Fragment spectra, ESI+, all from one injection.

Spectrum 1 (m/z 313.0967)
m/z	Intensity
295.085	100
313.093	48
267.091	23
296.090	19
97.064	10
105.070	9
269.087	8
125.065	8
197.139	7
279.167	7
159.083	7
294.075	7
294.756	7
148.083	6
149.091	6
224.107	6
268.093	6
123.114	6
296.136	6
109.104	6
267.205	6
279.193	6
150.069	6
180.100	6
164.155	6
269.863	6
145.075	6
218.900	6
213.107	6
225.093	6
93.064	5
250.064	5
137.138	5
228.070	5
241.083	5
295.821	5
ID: Precursor loses H2O to 295.085, CH2O2 to 267.091. Retention 6.8 min.

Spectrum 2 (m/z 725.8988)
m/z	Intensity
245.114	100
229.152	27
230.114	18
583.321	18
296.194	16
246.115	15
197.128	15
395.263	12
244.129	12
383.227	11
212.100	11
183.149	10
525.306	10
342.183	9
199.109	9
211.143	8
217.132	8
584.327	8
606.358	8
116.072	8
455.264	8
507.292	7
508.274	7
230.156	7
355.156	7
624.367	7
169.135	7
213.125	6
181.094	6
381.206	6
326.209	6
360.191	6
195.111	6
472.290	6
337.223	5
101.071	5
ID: Fragments with one fitting formula: 116.072 C5H10NO2+, 101.071 C4H9N2O+. Retention 4.2 min.

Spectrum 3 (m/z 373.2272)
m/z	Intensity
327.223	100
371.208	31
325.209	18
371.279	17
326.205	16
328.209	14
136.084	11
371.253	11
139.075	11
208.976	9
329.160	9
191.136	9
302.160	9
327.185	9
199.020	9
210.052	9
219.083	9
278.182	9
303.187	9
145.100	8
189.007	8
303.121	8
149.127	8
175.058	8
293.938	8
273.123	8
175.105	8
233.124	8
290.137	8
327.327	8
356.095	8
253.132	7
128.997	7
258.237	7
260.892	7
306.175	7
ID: Precursor loses CH3NO to 328.209, CH2O2 to 327.223. Tentative formulas, best first: C17H33N4O3S+, score 0.15. Retention 13.3 min.

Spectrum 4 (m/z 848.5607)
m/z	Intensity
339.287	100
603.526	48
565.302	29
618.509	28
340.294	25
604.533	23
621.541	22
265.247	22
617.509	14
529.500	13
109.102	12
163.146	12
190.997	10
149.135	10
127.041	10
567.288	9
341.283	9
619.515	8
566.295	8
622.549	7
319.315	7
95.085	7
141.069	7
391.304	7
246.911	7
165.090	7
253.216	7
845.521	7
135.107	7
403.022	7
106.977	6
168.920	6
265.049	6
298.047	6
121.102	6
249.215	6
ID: Fragments with one fitting formula: 121.102 C9H13+. Retention 9.4 min.

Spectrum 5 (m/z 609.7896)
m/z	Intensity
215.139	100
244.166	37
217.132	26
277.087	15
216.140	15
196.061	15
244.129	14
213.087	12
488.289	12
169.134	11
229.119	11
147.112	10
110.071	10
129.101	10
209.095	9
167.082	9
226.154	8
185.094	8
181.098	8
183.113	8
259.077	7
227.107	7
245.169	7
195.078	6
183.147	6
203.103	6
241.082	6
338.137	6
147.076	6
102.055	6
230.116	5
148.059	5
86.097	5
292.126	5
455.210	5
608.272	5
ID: Fragments with one fitting formula: 147.112 C6H15N2O2+, 102.055 C4H8NO2+. Retention 2.5 min.

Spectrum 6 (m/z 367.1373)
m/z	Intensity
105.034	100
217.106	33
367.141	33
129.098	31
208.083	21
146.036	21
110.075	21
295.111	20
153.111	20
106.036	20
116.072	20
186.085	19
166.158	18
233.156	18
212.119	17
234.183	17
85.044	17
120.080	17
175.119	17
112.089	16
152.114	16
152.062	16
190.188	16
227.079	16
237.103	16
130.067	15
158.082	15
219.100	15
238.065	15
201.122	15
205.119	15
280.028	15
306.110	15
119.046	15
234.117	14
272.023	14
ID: Fragments with one fitting formula: 116.072 C5H10NO2+. Retention 4.9 min.

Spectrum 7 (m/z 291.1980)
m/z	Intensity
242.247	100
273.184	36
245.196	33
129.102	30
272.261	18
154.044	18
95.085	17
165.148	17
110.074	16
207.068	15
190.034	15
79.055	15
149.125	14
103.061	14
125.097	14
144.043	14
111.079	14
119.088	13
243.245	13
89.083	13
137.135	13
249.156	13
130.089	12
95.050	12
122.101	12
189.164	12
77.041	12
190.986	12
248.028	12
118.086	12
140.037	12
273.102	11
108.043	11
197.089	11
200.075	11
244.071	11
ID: Fragments with one fitting formula: 79.055 C6H7+. Retention 5.4 min.

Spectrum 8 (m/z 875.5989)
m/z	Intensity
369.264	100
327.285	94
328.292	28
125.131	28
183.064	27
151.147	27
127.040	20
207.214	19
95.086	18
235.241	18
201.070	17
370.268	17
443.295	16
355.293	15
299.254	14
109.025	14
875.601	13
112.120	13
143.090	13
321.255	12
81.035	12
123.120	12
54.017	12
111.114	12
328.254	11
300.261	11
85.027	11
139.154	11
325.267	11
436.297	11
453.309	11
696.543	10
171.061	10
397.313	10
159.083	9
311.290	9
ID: Fragments with one fitting formula: 125.131 C9H17+, 81.035 C5H5O+. Retention 10.5 min.

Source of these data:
Source given for the study: environmental samples
Acquired on: maXis
Study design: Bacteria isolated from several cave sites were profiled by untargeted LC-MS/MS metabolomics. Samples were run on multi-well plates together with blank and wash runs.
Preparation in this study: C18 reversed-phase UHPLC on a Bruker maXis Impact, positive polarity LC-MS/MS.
Material: bacterial isolate
Setting: cave
Study: Cave Bacteria Metabolic Profiling
